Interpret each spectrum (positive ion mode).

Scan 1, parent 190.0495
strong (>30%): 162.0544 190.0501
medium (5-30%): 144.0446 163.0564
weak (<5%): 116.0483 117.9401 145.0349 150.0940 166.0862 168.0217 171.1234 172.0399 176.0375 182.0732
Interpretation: C10H8NO3+; most likely C10H7NO3 as [M+H]+. No structure assigned. A better scan would help confirm this. Elutes at 180 s.
Ranked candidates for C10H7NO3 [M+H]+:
- Kynurenic acid, O=C(O)c1cc(=O)c2ccccc2[nH]1 0.28
- 8-hydroxy-2-quinolinecarboxylic acid, O=C(O)c1ccc2cccc(O)c2n1 0.08
- other 0.64
Peak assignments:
- 116.0483 = C8H6N+
- 144.0446 = C9H6NO+
- 162.0544 = C9H8NO2+
- 172.0399 = C10H6NO2+
- 190.0501 = C10H8NO3+ precursor

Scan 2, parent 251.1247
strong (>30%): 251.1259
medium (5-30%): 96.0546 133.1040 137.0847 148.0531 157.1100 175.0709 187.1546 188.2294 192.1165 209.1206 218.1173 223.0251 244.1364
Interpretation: Ion formula probably C12H20NaO4+. This ion alone may not settle the call. Elutes at 158 s.

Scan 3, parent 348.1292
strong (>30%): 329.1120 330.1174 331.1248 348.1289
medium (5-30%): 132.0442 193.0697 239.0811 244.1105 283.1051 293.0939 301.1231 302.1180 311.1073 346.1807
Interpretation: Precursor loses H2O to 330.1174. No formula scored well. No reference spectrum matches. Elutes at 128 s.

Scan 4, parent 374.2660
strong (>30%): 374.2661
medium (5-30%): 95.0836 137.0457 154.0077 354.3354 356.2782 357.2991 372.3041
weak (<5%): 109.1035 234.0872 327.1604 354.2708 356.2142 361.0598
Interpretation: The ion is C21H37NNaO3+. This ion alone may not settle the call. Elutes at 464 s.

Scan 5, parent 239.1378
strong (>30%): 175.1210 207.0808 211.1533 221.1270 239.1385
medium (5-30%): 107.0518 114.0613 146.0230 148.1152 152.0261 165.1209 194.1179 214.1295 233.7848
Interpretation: Ion formula probably C12H19N2O3+. A better scan would help confirm this. Elutes at 134 s.

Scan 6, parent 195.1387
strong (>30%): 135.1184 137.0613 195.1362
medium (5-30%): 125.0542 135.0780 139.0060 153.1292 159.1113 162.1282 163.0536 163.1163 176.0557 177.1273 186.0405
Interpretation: Precursor loses H2O to 177.1273, C2H4O2 to 135.1184. No formula scored well. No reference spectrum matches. Elutes at 154 s.

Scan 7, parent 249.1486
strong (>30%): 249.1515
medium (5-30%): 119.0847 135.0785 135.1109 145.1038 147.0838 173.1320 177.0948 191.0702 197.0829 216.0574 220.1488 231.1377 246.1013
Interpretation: Precursor loses H2O to 231.1377. Fragments with one fitting formula: 173.1320 C13H17+, 119.0847 C9H11+. No formula scored well. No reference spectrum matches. Elutes at 183 s.

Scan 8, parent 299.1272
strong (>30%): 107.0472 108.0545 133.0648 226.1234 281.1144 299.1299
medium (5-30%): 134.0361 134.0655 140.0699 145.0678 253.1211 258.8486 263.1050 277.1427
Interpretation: Precursor loses 2 H2O to 263.1050, CH2O2 to 253.1211. No formula scored well. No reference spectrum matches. Elutes at 265 s.

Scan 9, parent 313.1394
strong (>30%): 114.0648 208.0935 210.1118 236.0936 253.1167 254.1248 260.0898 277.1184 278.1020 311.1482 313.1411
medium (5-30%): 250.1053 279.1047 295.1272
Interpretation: Precursor loses H2O + NH3 to 278.1020, 2 H2O to 277.1184. Ranked ion formulas (unconfirmed): C14H21N2O6+ (score 0.72, explains 50%). Top candidate: [M+H]+ of C14H20N2O6. If C14H21N2O6+: fragments: 295.1272 C14H19N2O5+, 278.1020 C14H16NO5+, 277.1184 C14H17N2O4+, 253.1167 C12H17N2O4+, 210.1118 C11H16NO3+. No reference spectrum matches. Elutes at 134 s.

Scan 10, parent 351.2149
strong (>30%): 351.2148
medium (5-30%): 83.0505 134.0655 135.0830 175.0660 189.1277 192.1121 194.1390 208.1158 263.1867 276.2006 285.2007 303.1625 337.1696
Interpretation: Ion formula probably C20H31O5+. A better scan would help confirm this. Some main peaks are unassigned, so the spectrum may be mixed. Elutes at 274 s.

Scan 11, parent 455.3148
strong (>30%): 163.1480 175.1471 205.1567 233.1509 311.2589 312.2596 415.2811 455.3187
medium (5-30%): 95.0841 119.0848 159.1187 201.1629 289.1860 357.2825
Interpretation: Fragments with one fitting formula: 163.1480 C12H19+, 119.0848 C9H11+. No formula scored well. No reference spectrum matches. Elutes at 405 s.

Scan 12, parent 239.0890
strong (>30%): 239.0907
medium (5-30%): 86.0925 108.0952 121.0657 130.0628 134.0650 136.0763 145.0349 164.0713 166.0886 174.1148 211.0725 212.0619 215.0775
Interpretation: No formula scored well. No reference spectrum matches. Elutes at 163 s.

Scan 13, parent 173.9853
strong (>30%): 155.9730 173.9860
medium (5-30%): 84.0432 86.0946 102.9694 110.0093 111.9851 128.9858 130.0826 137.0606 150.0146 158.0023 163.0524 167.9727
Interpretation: Ion formula probably C5H4NO4S+. A better scan would help confirm this. Elutes at 77 s.

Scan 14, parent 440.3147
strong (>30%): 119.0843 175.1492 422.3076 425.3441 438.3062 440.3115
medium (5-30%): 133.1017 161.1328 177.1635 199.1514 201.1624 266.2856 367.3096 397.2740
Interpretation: Fragments with one fitting formula: 161.1328 C12H17+. No formula scored well. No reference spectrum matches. Elutes at 458 s.

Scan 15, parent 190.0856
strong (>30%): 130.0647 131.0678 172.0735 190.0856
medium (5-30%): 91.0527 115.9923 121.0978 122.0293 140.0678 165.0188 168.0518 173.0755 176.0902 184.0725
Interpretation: C11H12NO2+; most likely C11H11NO2 as [M+H]+. No structure assigned. Elutes at 223 s.

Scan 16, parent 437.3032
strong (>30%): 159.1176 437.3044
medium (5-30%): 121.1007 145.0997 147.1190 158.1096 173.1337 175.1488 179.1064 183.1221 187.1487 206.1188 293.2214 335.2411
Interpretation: The ion is C29H41O3+. A better scan would help confirm this. Elutes at 331 s.

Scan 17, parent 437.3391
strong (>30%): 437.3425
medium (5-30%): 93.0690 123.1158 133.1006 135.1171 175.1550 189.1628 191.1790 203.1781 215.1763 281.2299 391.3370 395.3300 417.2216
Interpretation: The ion is C30H45O2+. A better scan would help confirm this. Elutes at 454 s.

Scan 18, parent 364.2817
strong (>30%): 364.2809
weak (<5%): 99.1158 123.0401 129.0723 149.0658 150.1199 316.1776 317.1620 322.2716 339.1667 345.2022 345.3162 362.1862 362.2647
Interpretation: The ion is C20H39NNaO3+. This ion alone may not settle the call. Elutes at 495 s.

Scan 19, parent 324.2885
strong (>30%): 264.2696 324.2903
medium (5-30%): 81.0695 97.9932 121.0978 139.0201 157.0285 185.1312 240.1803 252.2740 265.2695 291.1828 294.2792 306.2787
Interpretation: Ion formula probably C20H38NO2+. Elutes at 494 s.

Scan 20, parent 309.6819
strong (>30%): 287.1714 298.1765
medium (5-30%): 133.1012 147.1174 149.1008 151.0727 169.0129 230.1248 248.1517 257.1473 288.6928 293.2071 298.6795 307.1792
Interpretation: No formula scored well. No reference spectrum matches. Elutes at 429 s.

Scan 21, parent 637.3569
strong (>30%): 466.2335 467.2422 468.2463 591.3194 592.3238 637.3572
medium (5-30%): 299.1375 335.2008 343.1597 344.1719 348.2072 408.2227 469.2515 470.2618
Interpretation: Ion formula probably C35H49N4O7+. Elutes at 248 s.
Peak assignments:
- 299.1375 = C17H19N2O3+
- 335.2008 = C23H27O2+
- 343.1597 = C14H23N4O6+
- 344.1719 = C19H24N2O4+•
- 348.2072 = C22H26N3O+
- 466.2335 = C26H32N3O5+
- 467.2422 = C28H35O6+
- 468.2463 = C26H34N3O5+
- 470.2618 = C26H36N3O5+
- 591.3194 = C33H43N4O6+
- 637.3572 = C35H49N4O7+ precursor

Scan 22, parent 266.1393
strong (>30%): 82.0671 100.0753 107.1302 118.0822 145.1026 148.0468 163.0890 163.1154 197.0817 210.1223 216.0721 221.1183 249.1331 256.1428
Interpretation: Precursor loses CH3NO to 221.1183. No formula scored well. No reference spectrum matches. Elutes at 161 s.

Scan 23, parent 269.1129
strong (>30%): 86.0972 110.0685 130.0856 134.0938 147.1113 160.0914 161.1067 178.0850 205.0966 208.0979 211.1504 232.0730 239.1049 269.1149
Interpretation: Precursor loses CH2O2 + H2O to 205.0966. Fragments with one fitting formula: 161.1067 C10H13N2+. No formula scored well. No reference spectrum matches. Elutes at 123 s.

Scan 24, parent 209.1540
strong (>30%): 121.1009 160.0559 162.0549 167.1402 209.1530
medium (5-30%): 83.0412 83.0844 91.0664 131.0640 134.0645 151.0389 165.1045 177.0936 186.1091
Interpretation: Ion formula probably C13H21O2+. Some main peaks are unassigned, so the spectrum may be mixed. Elutes at 132 s.

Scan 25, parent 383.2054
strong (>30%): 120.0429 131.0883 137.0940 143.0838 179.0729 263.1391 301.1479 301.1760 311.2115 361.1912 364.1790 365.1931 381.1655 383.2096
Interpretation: Precursor loses H2O to 365.1931. No formula scored well. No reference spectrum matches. Elutes at 178 s.

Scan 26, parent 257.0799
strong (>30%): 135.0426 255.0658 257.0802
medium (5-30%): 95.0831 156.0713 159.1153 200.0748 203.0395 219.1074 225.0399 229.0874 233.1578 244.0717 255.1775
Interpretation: The ion is C15H13O4+. A better scan would help confirm this. Elutes at 216 s.

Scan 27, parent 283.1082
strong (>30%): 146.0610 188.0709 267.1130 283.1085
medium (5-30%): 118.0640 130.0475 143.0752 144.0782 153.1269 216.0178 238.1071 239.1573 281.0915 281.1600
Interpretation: Ion formula probably C16H15N2O3+. Elutes at 135 s.

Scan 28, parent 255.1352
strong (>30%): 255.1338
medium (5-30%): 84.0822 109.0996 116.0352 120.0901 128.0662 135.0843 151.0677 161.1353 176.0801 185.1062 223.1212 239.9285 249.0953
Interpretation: Ion formula probably C12H19N2O4+. A better scan would help confirm this. Elutes at 383 s.

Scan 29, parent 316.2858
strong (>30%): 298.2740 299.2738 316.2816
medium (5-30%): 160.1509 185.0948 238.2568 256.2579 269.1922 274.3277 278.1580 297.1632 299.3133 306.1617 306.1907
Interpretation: C18H38NO3+; most likely C18H37NO3 as [M+H]+. No structure assigned. A better scan would help confirm this. Elutes at 449 s.
Peak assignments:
- 298.2740 = C18H36NO2+
- 316.2816 = C18H38NO3+ precursor

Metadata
Species: Mus musculus
Acquired on: maXis
Time: 2-3 months
Strain: FVB
Method: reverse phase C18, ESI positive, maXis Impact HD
Material: feces
Extract: ethanol-water (9:1)
Treatment: normal chow diet
Health: TGFbrko
Antibiotics: none
Title: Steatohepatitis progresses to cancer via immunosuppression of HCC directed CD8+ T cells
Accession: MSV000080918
